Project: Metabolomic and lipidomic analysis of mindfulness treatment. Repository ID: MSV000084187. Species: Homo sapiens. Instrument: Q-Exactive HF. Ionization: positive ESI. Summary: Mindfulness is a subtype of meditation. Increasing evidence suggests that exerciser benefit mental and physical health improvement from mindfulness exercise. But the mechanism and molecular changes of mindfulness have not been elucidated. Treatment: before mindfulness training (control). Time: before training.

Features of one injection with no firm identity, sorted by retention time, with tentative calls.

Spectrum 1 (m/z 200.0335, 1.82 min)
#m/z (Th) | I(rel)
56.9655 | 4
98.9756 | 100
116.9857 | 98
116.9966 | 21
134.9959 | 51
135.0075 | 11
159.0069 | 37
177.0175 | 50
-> Likely calcium adduct ion: CaC5H10N3O3+. (p = 0.88)

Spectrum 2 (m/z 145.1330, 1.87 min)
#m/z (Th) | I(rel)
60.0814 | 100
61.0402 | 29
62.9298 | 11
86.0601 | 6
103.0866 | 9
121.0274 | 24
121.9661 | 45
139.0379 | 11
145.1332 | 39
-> Tentatively 1,3-Dipropan-2-ylurea, CC(C)NC(=O)NC(C)C or a related isomer (C7H16N2O, [M+H]+). (p = 0.62).
Peak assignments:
  60.0814 C3H10N+ loss of C4H7NO
  86.0601 C4H8NO+ loss of C3H9N
  103.0866 C4H11N2O+ loss of C3H6
  145.1332 C7H17N2O+ precursor
Possible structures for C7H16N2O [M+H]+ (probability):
  0.40 1,3-Dipropan-2-ylurea, CC(C)NC(=O)NC(C)C
  0.60 something else

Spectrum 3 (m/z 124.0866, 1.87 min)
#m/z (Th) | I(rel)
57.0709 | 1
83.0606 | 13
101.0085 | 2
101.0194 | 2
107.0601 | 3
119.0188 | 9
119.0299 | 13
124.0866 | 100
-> Composition C6H10N3+; not identified further. Possibly formed in the source.
